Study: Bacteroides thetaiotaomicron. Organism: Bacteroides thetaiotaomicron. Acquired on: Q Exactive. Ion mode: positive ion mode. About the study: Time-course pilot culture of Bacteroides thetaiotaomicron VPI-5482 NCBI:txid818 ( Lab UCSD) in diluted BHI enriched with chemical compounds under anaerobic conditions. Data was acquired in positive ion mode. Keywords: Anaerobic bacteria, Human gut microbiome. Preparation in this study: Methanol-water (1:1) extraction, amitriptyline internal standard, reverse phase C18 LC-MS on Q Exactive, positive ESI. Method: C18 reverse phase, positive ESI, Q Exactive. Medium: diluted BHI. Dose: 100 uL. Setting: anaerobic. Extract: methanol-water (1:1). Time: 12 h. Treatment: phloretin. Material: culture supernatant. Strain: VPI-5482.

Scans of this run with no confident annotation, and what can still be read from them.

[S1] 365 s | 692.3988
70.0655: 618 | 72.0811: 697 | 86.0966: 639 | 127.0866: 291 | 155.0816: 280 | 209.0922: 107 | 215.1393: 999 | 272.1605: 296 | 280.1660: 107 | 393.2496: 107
Likely formula C33H53N7O9 ([M+H]+, ion C33H54N7O9+). Class: Polypeptides. Estimated probability 0.74.
Structure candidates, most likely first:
  CC(C)CC(NC(=O)C(NC(=O)C1CCCN1C(=O)C1CCC(=O)N1)C(C)C)C(=O)NCC(=O)N1CCCC1C(=O)NC(C(=O)O)C(C)C as [M+H]+ (in silico), p=11%
  CC(C)CC(NC(=O)C(NC(=O)C1CCCN1C(=O)C(N)CCC(=O)O)C(C)C)C(=O)NCC(=O)N1CCCC1C(=O)NC(C(=O)O)C(C)C as [M+H-H2O]+, p=3%
  CCC(C)C(NC(=O)C(NC(=O)C1CCCN1C(=O)C1CCC(=O)N1)C(C)C)C(=O)NCC(=O)N1CCCC1C(=O)NC(C(=O)O)C(C)C as [M+H]+ (in silico), p=3%
  something else, p=83%
Peak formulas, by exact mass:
  280.1660 C14H22N3O3+
  272.1605 C12H22N3O4+
  215.1393 C10H19N2O3+
  209.0922 C10H13N2O3+
  155.0816 C7H11N2O2+
  127.0866 C6H11N2O+
  86.0966 C5H12N+
  72.0811 C4H10N+
  70.0655 C4H8N+

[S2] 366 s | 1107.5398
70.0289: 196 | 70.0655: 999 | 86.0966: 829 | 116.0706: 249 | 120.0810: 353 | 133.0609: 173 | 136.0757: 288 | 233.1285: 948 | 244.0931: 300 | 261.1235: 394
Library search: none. No confident formula. Fragments with one fitting formula: 136.0757 C8H10NO+, 120.0810 C8H10N+, 116.0706 C5H10NO2+, 86.0966 C5H12N+, 70.0655 C4H8N+, 70.0289 C3H4NO+. Commonly read as 136.0757 (tyrosine immonium), 120.0810 (phenylalanine immonium), 86.0966 (leucine or isoleucine immonium), though other structures fit.

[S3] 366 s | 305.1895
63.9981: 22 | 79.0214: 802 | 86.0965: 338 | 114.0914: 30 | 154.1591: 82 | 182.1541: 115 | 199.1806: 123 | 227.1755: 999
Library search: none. Tentative formulas, best first: C14H29N2O3S+ (score 0.61, explains 100%). The first would be C14H28N2O3S as [M+H]+. Assuming C14H29N2O3S+: assigned ions: 227.1755 C12H23N2O2+, 199.1806 C11H23N2O+, 182.1541 C11H20NO+, 154.1591 C10H20N+, 86.0965 C5H12N+, 79.0214 C2H7OS+.

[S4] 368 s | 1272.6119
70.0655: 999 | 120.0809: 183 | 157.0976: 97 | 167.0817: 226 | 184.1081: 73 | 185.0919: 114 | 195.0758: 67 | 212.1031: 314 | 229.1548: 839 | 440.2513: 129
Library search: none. No confident formula. Fragments with one fitting formula: 167.0817 C8H11N2O2+, 157.0976 C7H13N2O2+, 120.0809 C8H10N+, 70.0655 C4H8N+. Commonly read as 120.0809 (phenylalanine immonium), 70.0655 (proline immonium), though other structures fit.

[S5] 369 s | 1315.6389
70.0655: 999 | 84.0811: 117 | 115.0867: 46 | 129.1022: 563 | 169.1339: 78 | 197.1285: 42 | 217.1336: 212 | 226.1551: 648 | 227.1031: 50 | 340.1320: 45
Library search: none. No confident formula. Fragments with one fitting formula: 169.1339 C9H17N2O+, 129.1022 C6H13N2O+, 84.0811 C5H10N+, 70.0655 C4H8N+. Commonly read as 70.0655 (proline immonium), though other structures fit.

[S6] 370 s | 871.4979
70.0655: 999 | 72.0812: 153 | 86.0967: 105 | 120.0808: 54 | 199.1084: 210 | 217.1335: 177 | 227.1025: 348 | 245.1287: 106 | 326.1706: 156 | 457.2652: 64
Likely formula C43H66N8O11 ([M+H]+, ion C43H67N8O11+). Estimated probability 0.73.
Peak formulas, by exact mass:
  326.1706 C15H24N3O5+
  245.1287 C14H17N2O2+
  227.1025 C10H15N2O4+
  217.1335 C13H17N2O+
  199.1084 C9H15N2O3+
  120.0808 C8H10N+
  86.0967 C5H12N+
  72.0812 C4H10N+
  70.0655 C4H8N+

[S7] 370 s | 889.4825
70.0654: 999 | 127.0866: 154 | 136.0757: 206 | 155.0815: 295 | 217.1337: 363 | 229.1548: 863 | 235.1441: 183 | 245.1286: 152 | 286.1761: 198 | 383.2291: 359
[M+H]+ of C46H64N8O10; a weak lead is CCC(C)C(NC(=O)C1CCCN1C(=O)CNC(=O)C1CCCN1C(=O)C(Cc1ccccc1)NC(=O)C1CCCN1C(=O)C(Cc1ccc(O)cc1)NC(=O)C(N)C(C)C)C(=O)O or something close to it. Class: Carboxylic acids and derivatives. Estimated probability 0.52.
Structure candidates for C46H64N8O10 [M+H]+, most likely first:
  CCC(C)C(NC(=O)C1CCCN1C(=O)CNC(=O)C1CCCN1C(=O)C(Cc1ccccc1)NC(=O)C1CCCN1C(=O)C(Cc1ccc(O)cc1)NC(=O)C(N)C(C)C)C(=O)O, p=23%
  CCC(C)C(NC(=O)C1CCCN1C(=O)CNC(=O)C1CCCN1C(=O)C(Cc1ccccc1)NC(=O)C1CCCN1C(=O)C(NC(=O)C(N)Cc1ccc(O)cc1)C(C)C)C(=O)O (in silico), p=3%
  something else, p=74%
Peak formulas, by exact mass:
  286.1761 C13H24N3O4+
  245.1286 C14H17N2O2+
  235.1441 C13H19N2O2+
  229.1548 C11H21N2O3+
  217.1337 C13H17N2O+
  155.0815 C7H11N2O2+
  136.0757 C8H10NO+
  127.0866 C6H11N2O+
  70.0654 C4H8N+

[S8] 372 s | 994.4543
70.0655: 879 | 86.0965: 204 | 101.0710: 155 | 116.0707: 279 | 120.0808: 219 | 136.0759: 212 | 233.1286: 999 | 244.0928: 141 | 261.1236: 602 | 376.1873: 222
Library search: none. No confident formula. Fragments with one fitting formula: 136.0759 C8H10NO+, 120.0808 C8H10N+, 116.0707 C5H10NO2+, 101.0710 C4H9N2O+, 86.0965 C5H12N+, 70.0655 C4H8N+. Commonly read as 136.0759 (tyrosine immonium), 120.0808 (phenylalanine immonium), 86.0965 (leucine or isoleucine immonium), though other structures fit.

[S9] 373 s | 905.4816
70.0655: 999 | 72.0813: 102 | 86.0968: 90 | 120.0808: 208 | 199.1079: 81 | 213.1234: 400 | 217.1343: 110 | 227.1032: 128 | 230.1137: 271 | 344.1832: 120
Likely formula C46H64N8O11 ([M+H]+, ion C46H65N8O11+). This scan alone may not settle the call. Estimated probability 0.78.
Structure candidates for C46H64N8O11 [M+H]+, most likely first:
  CC(NC(=O)C(NC(=O)C(N)Cc1ccccc1)C(C)C)C(=O)N1CCCC1C(=O)NC(Cc1ccccc1)C(=O)N1CCCC1C(=O)NC(CCC(=O)O)C(=O)NC(C(=O)O)C(C)C, p=6%
  CC(NC(=O)C(N)C(C)C)C(=O)N1CCCC1C(=O)NC(Cc1ccccc1)C(=O)N1CCCC1C(=O)NC(CCC(=O)O)C(=O)NC(C(=O)NC(Cc1ccccc1)C(=O)O)C(C)C, p=4%
  something else, p=90%
Peak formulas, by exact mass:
  344.1832 C16H22N7O2+
  230.1137 C9H16N3O4+
  217.1343 C13H17N2O+
  213.1234 C10H17N2O3+
  199.1079 C9H15N2O3+
  120.0808 C8H10N+
  86.0968 C5H12N+
  72.0813 C4H10N+
  70.0655 C4H8N+

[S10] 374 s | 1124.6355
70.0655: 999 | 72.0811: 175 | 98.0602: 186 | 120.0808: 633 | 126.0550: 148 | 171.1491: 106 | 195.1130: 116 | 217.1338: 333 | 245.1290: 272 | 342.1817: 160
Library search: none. No confident formula. Fragments with one fitting formula: 171.1491 C9H19N2O+, 126.0550 C6H8NO2+, 120.0808 C8H10N+, 98.0602 C5H8NO+, 72.0811 C4H10N+, 70.0655 C4H8N+. Commonly read as 120.0808 (phenylalanine immonium), 70.0655 (proline immonium), though other structures fit.

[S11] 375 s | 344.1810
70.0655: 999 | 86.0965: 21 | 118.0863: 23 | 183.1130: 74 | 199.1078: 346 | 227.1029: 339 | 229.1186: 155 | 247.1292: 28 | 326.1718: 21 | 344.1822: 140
[M+H]+ of C15H25N3O6; probably Pro-Glu-Val, CC(C)C(NC(=O)C(CCC(=O)O)NC(=O)C1CCCN1)C(=O)O or a near isomer. Class: Carboxylic acids and derivatives. Estimated probability 0.77.
Structure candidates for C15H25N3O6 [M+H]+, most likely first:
  Pro-Glu-Val, CC(C)C(NC(=O)C(CCC(=O)O)NC(=O)C1CCCN1)C(=O)O, p=77%
  something else, p=23%
Peak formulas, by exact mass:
  344.1822 C15H26N3O6+ (precursor)
  229.1186 C10H17N2O4+ (C5H9NO2 lost)
  227.1029 C10H15N2O4+ (C5H11NO2 lost)
  199.1078 C9H15N2O3+ (C6H11NO3 lost)
  183.1130 C9H15N2O2+ (C6H11NO4 lost)
  70.0655 C4H8N+

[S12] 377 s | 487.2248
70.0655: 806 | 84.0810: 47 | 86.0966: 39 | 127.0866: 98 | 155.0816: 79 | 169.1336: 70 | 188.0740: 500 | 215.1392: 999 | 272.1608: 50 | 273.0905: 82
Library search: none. No confident formula. Fragments with one fitting formula: 169.1336 C9H17N2O+, 155.0816 C7H11N2O2+, 127.0866 C6H11N2O+, 70.0655 C4H8N+. Commonly read as 70.0655 (proline immonium), though other structures fit.

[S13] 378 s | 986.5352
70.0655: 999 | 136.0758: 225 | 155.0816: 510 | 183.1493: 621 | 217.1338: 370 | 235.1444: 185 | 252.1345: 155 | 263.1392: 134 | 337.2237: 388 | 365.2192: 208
[M+H]+ of C51H71N9O11; a weak lead is CCC(C)C(NC(=O)C1CCCN1C(=O)CNC(=O)C1CCCN1C(=O)C(Cc1ccccc1)NC(=O)C1CCCN1C(=O)C(Cc1ccc(O)cc1)NC(=O)C(N)C(C)C)C(=O)N1CCCC1C(=O)O or something close to it. Estimated probability 0.52.
Structure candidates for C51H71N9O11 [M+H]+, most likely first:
  CCC(C)C(NC(=O)C1CCCN1C(=O)CNC(=O)C1CCCN1C(=O)C(Cc1ccccc1)NC(=O)C1CCCN1C(=O)C(Cc1ccc(O)cc1)NC(=O)C(N)C(C)C)C(=O)N1CCCC1C(=O)O, p=35%
  something else, p=65%
Peak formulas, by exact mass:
  337.2237 C17H29N4O3+
  263.1392 C14H19N2O3+
  252.1345 C12H18N3O3+
  235.1444 C13H19N2O2+
  217.1338 C13H17N2O+
  183.1493 C10H19N2O+
  155.0816 C7H11N2O2+
  136.0758 C8H10NO+
  70.0655 C4H8N+

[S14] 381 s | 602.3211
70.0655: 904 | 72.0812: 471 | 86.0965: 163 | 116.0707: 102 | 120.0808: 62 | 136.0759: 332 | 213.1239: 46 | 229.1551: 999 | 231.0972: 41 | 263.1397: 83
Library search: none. Tentative formulas, best first: C33H45N3NaO6+ (score 0.14, explains 94%). Fragments with one fitting formula: 136.0759 C8H10NO+, 120.0808 C8H10N+, 116.0707 C5H10NO2+, 86.0965 C5H12N+, 72.0812 C4H10N+, 70.0655 C4H8N+. Commonly read as 136.0759 (tyrosine immonium), 86.0965 (leucine or isoleucine immonium), 70.0655 (proline immonium), though other structures fit.

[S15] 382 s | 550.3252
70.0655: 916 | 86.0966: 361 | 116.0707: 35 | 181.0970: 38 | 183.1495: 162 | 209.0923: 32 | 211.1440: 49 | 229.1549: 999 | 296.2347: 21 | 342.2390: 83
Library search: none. No confident formula. Fragments with one fitting formula: 86.0966 C5H12N+, 70.0655 C4H8N+. Commonly read as 86.0966 (leucine or isoleucine immonium), 70.0655 (proline immonium), though other structures fit.

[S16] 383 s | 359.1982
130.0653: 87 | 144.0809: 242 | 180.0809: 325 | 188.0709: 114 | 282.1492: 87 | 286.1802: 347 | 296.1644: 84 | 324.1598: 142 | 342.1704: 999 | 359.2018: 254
Likely formula C20H26N2O4 ([M+H]+, ion C20H27N2O4+). Estimated probability 0.86.
Structure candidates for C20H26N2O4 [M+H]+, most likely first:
  O=C(O)CCCCCCCC1NC(C(=O)O)Cc2c1[nH]c1ccccc21 (in silico), p=17%
  something else, p=83%
Peak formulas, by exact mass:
  342.1704 C20H24NO4+ (NH3 lost)
  324.1598 C20H22NO3+ (H2O + NH3 lost)
  296.1644 C19H22NO2+ (CH5NO2 lost)
  286.1802 C18H24NO2+ (C2H3NO2 lost)
  282.1492 C18H20NO2+ (C2H7NO2 lost)
  188.0709 C11H10NO2+ (C9H17NO2 lost)
  180.0809 C13H10N+ (C7H17NO4 lost)
  144.0809 C10H10N+
  130.0653 C9H8N+

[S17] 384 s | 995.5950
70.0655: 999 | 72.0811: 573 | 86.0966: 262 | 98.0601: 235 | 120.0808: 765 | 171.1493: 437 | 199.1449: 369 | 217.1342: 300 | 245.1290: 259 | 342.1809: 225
Best ion formula, uncertain: C50H79N10O11+. Estimated probability 0.56.
Peak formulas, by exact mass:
  342.1809 C19H24N3O3+
  245.1290 C14H17N2O2+
  217.1342 C13H17N2O+
  199.1449 C10H19N2O2+
  171.1493 C9H19N2O+
  120.0808 C8H10N+
  98.0601 C5H8NO+
  86.0966 C5H12N+
  72.0811 C4H10N+
  70.0655 C4H8N+

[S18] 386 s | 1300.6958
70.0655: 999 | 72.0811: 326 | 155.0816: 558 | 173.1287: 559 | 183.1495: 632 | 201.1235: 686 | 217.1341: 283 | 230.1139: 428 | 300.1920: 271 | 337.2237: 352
Best ion formula, uncertain: C64H94N13O16+. Estimated probability 0.59.
Peak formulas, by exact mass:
  337.2237 C17H29N4O3+
  300.1920 C14H26N3O4+
  230.1139 C9H16N3O4+
  217.1341 C13H17N2O+
  201.1235 C9H17N2O3+
  183.1495 C10H19N2O+
  173.1287 C8H17N2O2+
  155.0816 C7H11N2O2+
  72.0811 C4H10N+
  70.0655 C4H8N+

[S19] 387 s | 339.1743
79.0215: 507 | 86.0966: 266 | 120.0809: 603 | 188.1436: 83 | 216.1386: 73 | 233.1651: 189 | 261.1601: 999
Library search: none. Tentative formulas, best first: C17H27N2O3S+ (score 0.87, explains 100%). The first would be C17H26N2O3S as [M+H]+. Assuming C17H27N2O3S+: main product ions: 261.1601 C15H21N2O2+, 233.1651 C14H21N2O+, 216.1386 C14H18NO+, 188.1436 C13H18N+, 120.0809 C8H10N+, 86.0966 C5H12N+, 79.0215 C2H7OS+.

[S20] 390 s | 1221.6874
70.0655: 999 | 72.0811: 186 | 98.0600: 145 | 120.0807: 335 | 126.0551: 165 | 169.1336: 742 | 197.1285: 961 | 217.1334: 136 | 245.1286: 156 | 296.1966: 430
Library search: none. No confident formula. Fragments with one fitting formula: 169.1336 C9H17N2O+, 126.0551 C6H8NO2+, 120.0807 C8H10N+, 98.0600 C5H8NO+, 72.0811 C4H10N+, 70.0655 C4H8N+. Commonly read as 120.0807 (phenylalanine immonium), 70.0655 (proline immonium), though other structures fit.

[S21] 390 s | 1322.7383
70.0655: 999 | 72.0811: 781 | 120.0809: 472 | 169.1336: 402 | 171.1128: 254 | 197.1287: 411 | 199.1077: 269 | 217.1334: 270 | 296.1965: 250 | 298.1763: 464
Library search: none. No confident formula. Fragments with one fitting formula: 171.1128 C8H15N2O2+, 169.1336 C9H17N2O+, 120.0809 C8H10N+, 72.0811 C4H10N+, 70.0655 C4H8N+. Commonly read as 120.0809 (phenylalanine immonium), 70.0655 (proline immonium), though other structures fit.

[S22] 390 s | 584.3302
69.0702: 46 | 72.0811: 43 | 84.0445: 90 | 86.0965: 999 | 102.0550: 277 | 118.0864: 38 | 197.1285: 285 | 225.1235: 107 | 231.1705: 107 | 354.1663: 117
Likely formula C27H45N5O9 ([M+H]+, ion C27H46N5O9+). Estimated probability 0.85.
Structure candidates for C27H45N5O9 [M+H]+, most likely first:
  CCC(C)C(NC(=O)C1CCC(=O)N1)C(=O)NC(CCC(=O)O)C(=O)NC(C(=O)NC(C(=O)O)C(C)C)C(C)CC (in silico), p=15%
  something else, p=85%
Peak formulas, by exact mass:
  354.1663 C16H24N3O6+
  231.1705 C11H23N2O3+
  225.1235 C11H17N2O3+
  197.1285 C10H17N2O2+
  102.0550 C4H8NO2+
  86.0965 C5H12N+
  84.0445 C4H6NO+
  72.0811 C4H10N+
  69.0702 C5H9+

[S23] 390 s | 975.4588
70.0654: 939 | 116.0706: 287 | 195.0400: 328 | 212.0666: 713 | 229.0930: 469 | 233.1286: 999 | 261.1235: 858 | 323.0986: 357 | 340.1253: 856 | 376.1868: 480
Likely formula C47H62N10O13 ([M+H]+, ion C47H63N10O13+). Class: Polypeptides. Estimated probability 0.86.
Peak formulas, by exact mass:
  376.1868 C19H26N3O5+
  261.1235 C14H17N2O3+
  233.1286 C13H17N2O2+
  229.0930 C8H13N4O4+
  212.0666 C8H10N3O4+
  195.0400 C8H7N2O4+
  116.0706 C5H10NO2+
  70.0654 C4H8N+

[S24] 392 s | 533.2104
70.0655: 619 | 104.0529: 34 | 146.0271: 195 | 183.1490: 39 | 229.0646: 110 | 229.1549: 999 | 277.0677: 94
Best ion formula, uncertain: C22H37N4O7S2+. Estimated probability 0.80.
Peak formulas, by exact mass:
  229.1549 C11H21N2O3+
  146.0271 C5H8NO2S+
  70.0655 C4H8N+

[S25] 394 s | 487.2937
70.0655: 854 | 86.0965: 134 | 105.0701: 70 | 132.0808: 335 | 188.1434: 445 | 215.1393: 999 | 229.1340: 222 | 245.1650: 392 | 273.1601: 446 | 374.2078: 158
Likely formula C26H38N4O5 ([M+H]+, ion C26H39N4O5+). Estimated probability 0.76.
Peak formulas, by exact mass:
  374.2078 C20H28N3O4+ (C6H11NO lost)
  273.1601 C16H21N2O2+
  245.1650 C15H21N2O+
  229.1340 C14H17N2O+
  215.1393 C10H19N2O3+
  188.1434 C13H18N+
  132.0808 C9H10N+
  105.0701 C8H9+
  86.0965 C5H12N+
  70.0655 C4H8N+

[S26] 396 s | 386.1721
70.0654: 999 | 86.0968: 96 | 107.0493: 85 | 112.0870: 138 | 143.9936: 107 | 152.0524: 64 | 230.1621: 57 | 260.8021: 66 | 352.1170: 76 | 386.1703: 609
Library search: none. Tentative formulas, best first: C15H29N3NaO5S+ (score 0.16, explains 69%); C20H24N3O5+ (score 0.11, explains 55%). Fragments with one fitting formula: 112.0870 C5H10N3+, 107.0493 C7H7O+, 86.0968 C5H12N+, 70.0654 C4H8N+. Commonly read as 70.0654 (proline immonium), though other structures fit.

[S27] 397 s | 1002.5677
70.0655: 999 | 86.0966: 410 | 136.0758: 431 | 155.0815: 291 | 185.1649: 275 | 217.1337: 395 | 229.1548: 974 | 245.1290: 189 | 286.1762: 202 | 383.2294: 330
Best ion formula, uncertain: C52H76N9O11+. Estimated probability 0.78.
Peak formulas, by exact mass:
  286.1762 C13H24N3O4+
  245.1290 C14H17N2O2+
  229.1548 C11H21N2O3+
  217.1337 C13H17N2O+
  185.1649 C10H21N2O+
  155.0815 C7H11N2O2+
  136.0758 C8H10NO+
  86.0966 C5H12N+
  70.0655 C4H8N+

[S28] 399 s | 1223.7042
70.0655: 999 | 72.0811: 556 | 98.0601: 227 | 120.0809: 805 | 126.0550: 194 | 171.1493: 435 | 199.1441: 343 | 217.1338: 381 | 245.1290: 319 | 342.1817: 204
Best ion formula, uncertain: C60H95N12O15+. Estimated probability 0.53.
Peak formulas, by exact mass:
  342.1817 C19H24N3O3+
  245.1290 C14H17N2O2+
  217.1338 C13H17N2O+
  199.1441 C10H19N2O2+
  171.1493 C9H19N2O+
  126.0550 C6H8NO2+
  120.0809 C8H10N+
  98.0601 C5H8NO+
  72.0811 C4H10N+
  70.0655 C4H8N+

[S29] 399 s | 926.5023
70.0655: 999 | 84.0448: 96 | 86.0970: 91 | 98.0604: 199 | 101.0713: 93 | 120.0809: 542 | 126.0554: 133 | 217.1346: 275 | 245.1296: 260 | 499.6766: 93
Best ion formula, uncertain: C45H68N9O12+. Estimated probability 0.62.
Peak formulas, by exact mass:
  245.1296 C14H17N2O2+
  217.1346 C13H17N2O+
  126.0554 C6H8NO2+
  120.0809 C8H10N+
  101.0713 C4H9N2O+
  98.0604 C5H8NO+
  86.0970 C5H12N+
  84.0448 C4H6NO+
  70.0655 C4H8N+

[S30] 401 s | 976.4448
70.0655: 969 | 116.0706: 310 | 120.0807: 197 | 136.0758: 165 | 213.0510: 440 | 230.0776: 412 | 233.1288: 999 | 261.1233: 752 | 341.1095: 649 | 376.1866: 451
Best ion formula, uncertain: C47H62N9O14+. Class: Polypeptides. Estimated probability 0.72.
Peak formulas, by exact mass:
  376.1866 C19H26N3O5+
  261.1233 C14H17N2O3+
  233.1288 C13H17N2O2+
  213.0510 C8H9N2O5+
  136.0758 C8H10NO+
  120.0807 C8H10N+
  116.0706 C5H10NO2+
  70.0655 C4H8N+

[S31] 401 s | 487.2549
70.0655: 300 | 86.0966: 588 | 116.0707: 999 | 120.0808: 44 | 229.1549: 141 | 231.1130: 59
Best ion formula, uncertain: C25H35N4O6+. Estimated probability 0.66.
Structure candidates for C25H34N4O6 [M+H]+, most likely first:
  CC(C)CC(NC(=O)C(Cc1ccccc1)NC(=O)C1CCC(=O)N1)C(=O)N1CCCC1C(=O)O (in silico), p=14%
  something else, p=86%
Peak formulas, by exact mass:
  231.1130 C13H15N2O2+
  229.1549 C11H21N2O3+
  120.0808 C8H10N+
  116.0707 C5H10NO2+
  86.0966 C5H12N+
  70.0655 C4H8N+

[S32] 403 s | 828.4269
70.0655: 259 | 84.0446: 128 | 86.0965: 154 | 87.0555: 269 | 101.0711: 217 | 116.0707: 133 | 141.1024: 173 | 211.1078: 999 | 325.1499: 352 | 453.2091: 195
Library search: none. No confident formula. Fragments with one fitting formula: 141.1024 C7H13N2O+, 116.0707 C5H10NO2+, 101.0711 C4H9N2O+, 87.0555 C3H7N2O+, 86.0965 C5H12N+, 84.0446 C4H6NO+, 70.0655 C4H8N+. Commonly read as 86.0965 (leucine or isoleucine immonium), 70.0655 (proline immonium), though other structures fit.

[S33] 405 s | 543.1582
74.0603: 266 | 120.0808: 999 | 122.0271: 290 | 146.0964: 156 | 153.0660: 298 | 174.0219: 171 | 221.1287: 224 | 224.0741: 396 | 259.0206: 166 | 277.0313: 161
Likely formula C22H30N4O8S2 ([M+H]+, ion C22H31N4O8S2+). Estimated probability 0.76.
Peak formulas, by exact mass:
  224.0741 C11H14NO2S+
  221.1287 C12H17N2O2+
  174.0219 C6H8NO3S+
  153.0660 C7H9N2O2+
  146.0964 C10H12N+
  122.0271 C3H8NO2S+
  120.0808 C8H10N+
  74.0603 C3H8NO+

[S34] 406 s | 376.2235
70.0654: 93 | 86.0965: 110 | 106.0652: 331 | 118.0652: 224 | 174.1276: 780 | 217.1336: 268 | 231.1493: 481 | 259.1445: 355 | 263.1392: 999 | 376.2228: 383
Best ion formula, uncertain: C20H30N3O4+. Class: Carboxylic acids and derivatives. Estimated probability 0.88.
Peak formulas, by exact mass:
  376.2228 C20H30N3O4+ (precursor)
  263.1392 C14H19N2O3+ (C6H11NO lost)
  259.1445 C15H19N2O2+ (C5H11NO2 lost)
  231.1493 C14H19N2O+ (C6H11NO3 lost)
  217.1336 C13H17N2O+ (C7H13NO3 lost)
  174.1276 C12H16N+
  118.0652 C8H8N+
  106.0652 C7H8N+
  86.0965 C5H12N+
  70.0654 C4H8N+
